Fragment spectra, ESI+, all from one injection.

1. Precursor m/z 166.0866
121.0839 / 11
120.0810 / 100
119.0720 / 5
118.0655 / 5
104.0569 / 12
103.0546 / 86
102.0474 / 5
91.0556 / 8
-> Tentatively Phenylalanine, NC(Cc1ccccc1)C(=O)O (C9H11NO2, [M+H]+). Retention time: 0.5 min.
Assigned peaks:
- 91.0556 C7H7+
- 103.0546 C8H7+
- 118.0655 C8H8N+
- 120.0810 C8H10N+
Candidates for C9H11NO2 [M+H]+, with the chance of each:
- Phenylalanine, NC(Cc1ccccc1)C(=O)O (0.67)
- something else (0.33)

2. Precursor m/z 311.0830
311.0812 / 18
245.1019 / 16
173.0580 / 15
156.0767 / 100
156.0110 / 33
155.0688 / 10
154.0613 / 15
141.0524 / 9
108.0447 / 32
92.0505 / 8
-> [M+H]+ of C12H14N4O4S, probably Sulfadimethoxine, COc1cc(NS(=O)(=O)c2ccc(N)cc2)nc(OC)n1. A better scan would help confirm this. Retention time: 4.3 min.
Assigned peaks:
- 92.0505 C6H6N+
- 108.0447 C6H6NO+
- 154.0613 C6H8N3O2+
- 156.0110 C6H6NO2S+
- 156.0767 C6H10N3O2+
- 245.1019 C12H13N4O2+
- 311.0812 C12H15N4O4S+ (precursor)
Candidates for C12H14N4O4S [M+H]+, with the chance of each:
- Sulfadimethoxine, COc1cc(NS(=O)(=O)c2ccc(N)cc2)nc(OC)n1 (0.70)
- sulphamoprine, COc1cc(OC)nc(NS(=O)(=O)c2ccc(N)cc2)n1 (0.08)
- Sulfadoxine, COc1ncnc(NS(=O)(=O)c2ccc(N)cc2)c1OC (0.04)
- something else (0.18)

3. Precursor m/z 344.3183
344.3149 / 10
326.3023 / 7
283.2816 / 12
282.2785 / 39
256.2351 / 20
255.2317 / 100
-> Tentative composition C20H42NO3+. Retention time: 7.3 min.
Assigned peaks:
- 255.2317 C16H31O2+
- 282.2785 C18H36NO+
- 326.3023 C20H40NO2+
- 344.3149 C20H42NO3+ (precursor)

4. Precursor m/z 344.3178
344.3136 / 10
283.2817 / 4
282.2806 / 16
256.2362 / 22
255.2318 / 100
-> Tentative composition C20H42NO3+. Retention time: 7.4 min.
Assigned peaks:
- 255.2318 C16H31O2+
- 282.2806 C18H36NO+
- 344.3136 C20H42NO3+ (precursor)

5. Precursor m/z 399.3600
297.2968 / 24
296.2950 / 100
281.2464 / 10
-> [M+H]+ of C23H46N2O3; probably pendecamaine, CCCCCCCCCCCCCCCC(=O)NCCC[N+](C)(C)CC(=O)[O-] or a near isomer. A better scan would help confirm this. Retention time: 7.5 min.
Assigned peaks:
- 281.2464 C18H33O2+
- 296.2950 C19H38NO+
Candidates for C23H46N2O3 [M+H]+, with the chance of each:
- pendecamaine, CCCCCCCCCCCCCCCC(=O)NCCC[N+](C)(C)CC(=O)[O-] (0.74)
- something else (0.26)

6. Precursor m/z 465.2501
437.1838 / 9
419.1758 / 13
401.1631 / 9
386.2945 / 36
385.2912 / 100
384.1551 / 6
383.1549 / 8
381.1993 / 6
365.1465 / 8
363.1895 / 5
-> Tentatively CCCCCCCCCCCCOCCOCCOCCOCCOS(=O)(=O)O or a related isomer (C20H42O8S, [M+Na]+). Retention time: 7.7 min.
Assigned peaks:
- 385.2912 C20H42NaO5+
Candidates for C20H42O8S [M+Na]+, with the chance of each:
- CCCCCCCCCCCCOCCOCCOCCOCCOS(=O)(=O)O (0.66)
- something else (0.34)

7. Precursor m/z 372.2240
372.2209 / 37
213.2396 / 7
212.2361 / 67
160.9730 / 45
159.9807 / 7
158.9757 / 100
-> Ion C21H36Cl2N+, likely [M]+ of C21H36Cl2N; structure open. Retention time: 7.9 min.
Assigned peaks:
- 158.9757 C7H5Cl2+
- 212.2361 C14H30N+
- 372.2209 C21H36Cl2N+ (precursor)
Candidates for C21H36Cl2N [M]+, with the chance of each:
- (3,4-dichlorophenyl)methyl-dodecyl-dimethylazanium, CCCCCCCCCCCC[N+](C)(C)Cc1ccc(Cl)c(Cl)c1 (0.19)
- [dichloro(phenyl)methyl]-dodecyl-dimethylazanium, CCCCCCCCCCCC[N+](C)(C)C(Cl)(Cl)c1ccccc1 (0.08)
- something else (0.73)

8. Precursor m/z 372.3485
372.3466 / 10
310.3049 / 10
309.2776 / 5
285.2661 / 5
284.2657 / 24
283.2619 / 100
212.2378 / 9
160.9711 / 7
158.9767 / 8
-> Tentatively 2-hexadecanoyloxyethyl-(2-hydroxyethyl)-dimethylazanium, CCCCCCCCCCCCCCCC(=O)OCC[N+](C)(C)CCO or a related isomer (C22H46NO3, [M]+). Likely class: Organonitrogen compounds. Retention time: 8.0 min.
Assigned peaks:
- 212.2378 C14H30N+
- 283.2619 C18H35O2+
- 309.2776 C20H37O2+
- 372.3466 C22H46NO3+ (precursor)
Candidates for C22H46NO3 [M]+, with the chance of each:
- 2-hexadecanoyloxyethyl-(2-hydroxyethyl)-dimethylazanium, CCCCCCCCCCCCCCCC(=O)OCC[N+](C)(C)CCO (0.61)
- something else (0.39)

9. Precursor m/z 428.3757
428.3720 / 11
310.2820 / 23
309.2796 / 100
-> Tentatively CCCCCCCCC=CCCCCCCCC(=O)OCC[N+](C)(CCO)CCO or a related isomer (C25H50NO4, [M]+). Retention time: 8.1 min.
Assigned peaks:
- 309.2796 C20H37O2+
- 428.3720 C25H50NO4+ (precursor)
Candidates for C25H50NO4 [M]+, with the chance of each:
- CCCCCCCCC=CCCCCCCCC(=O)OCC[N+](C)(CCO)CCO (0.59)
- something else (0.41)

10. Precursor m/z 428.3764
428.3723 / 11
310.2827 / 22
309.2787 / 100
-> Tentatively CCCCCCCCC=CCCCCCCCC(=O)OCC[N+](C)(CCO)CCO or a related isomer (C25H50NO4, [M]+). Retention time: 8.1 min.
Assigned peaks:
- 309.2787 C20H37O2+
- 428.3723 C25H50NO4+ (precursor)
Candidates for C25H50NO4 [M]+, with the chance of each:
- CCCCCCCCC=CCCCCCCCC(=O)OCC[N+](C)(CCO)CCO (0.59)
- something else (0.41)

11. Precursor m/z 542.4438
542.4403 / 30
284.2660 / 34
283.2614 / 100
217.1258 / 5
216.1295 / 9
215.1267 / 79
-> Tentative composition C31H60NO6+. Retention time: 8.7 min.
Assigned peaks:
- 215.1267 C11H19O4+
- 283.2614 C18H35O2+
- 542.4403 C31H60NO6+ (precursor)
Candidates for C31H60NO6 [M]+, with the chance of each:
- CCCCCCCCCCCCCCCC(=O)OCC[N+](C)(C)CCOC(=O)CCCCCCCC(=O)O (in silico) (0.15)
- something else (0.85)

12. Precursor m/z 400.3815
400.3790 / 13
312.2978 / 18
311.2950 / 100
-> Tentatively 2-hydroxyethyl-dimethyl-(2-octadecanoyloxyethyl)azanium, CCCCCCCCCCCCCCCCCC(=O)OCC[N+](C)(C)CCO or a related isomer (C24H50NO3, [M]+). Retention time: 8.8 min.
Assigned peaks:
- 311.2950 C20H39O2+
- 400.3790 C24H50NO3+ (precursor)
Candidates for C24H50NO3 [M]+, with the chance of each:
- 2-hydroxyethyl-dimethyl-(2-octadecanoyloxyethyl)azanium, CCCCCCCCCCCCCCCCCC(=O)OCC[N+](C)(C)CCO (0.59)
- something else (0.41)

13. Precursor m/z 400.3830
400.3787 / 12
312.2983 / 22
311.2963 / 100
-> Tentatively 2-hydroxyethyl-dimethyl-(2-octadecanoyloxyethyl)azanium, CCCCCCCCCCCCCCCCCC(=O)OCC[N+](C)(C)CCO or a related isomer (C24H50NO3, [M]+). Retention time: 8.9 min.
Assigned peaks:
- 311.2963 C20H39O2+
- 400.3787 C24H50NO3+ (precursor)
Candidates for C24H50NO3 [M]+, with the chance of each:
- 2-hydroxyethyl-dimethyl-(2-octadecanoyloxyethyl)azanium, CCCCCCCCCCCCCCCCCC(=O)OCC[N+](C)(C)CCO (0.59)
- something else (0.41)

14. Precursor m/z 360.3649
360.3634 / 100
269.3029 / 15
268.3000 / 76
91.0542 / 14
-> [M]+ of C25H46N; probably Cetalkonium, CCCCCCCCCCCCCCCC[N+](C)(C)Cc1ccccc1 or a near isomer. Retention time: 8.9 min.
Assigned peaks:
- 91.0542 C7H7+
- 268.3000 C18H38N+
- 360.3634 C25H46N+ (precursor)
Candidates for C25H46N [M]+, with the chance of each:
- Cetalkonium, CCCCCCCCCCCCCCCC[N+](C)(C)Cc1ccccc1 (0.83)
- something else (0.17)

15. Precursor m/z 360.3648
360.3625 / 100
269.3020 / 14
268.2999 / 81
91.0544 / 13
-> [M]+ of C25H46N; probably Cetalkonium, CCCCCCCCCCCCCCCC[N+](C)(C)Cc1ccccc1 or a near isomer. Retention time: 8.9 min.
Assigned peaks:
- 91.0544 C7H7+
- 268.2999 C18H38N+
- 360.3625 C25H46N+ (precursor)
Candidates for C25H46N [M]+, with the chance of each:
- Cetalkonium, CCCCCCCCCCCCCCCC[N+](C)(C)Cc1ccccc1 (0.83)
- something else (0.17)

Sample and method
Source given for the study: Homo sapiens
Instrument: maXis
Preparation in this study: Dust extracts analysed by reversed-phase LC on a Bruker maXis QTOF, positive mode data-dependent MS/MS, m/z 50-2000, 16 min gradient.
Material: child mattress dust
Health: no asthma
Study: Mattress Dust
Keywords: asthma
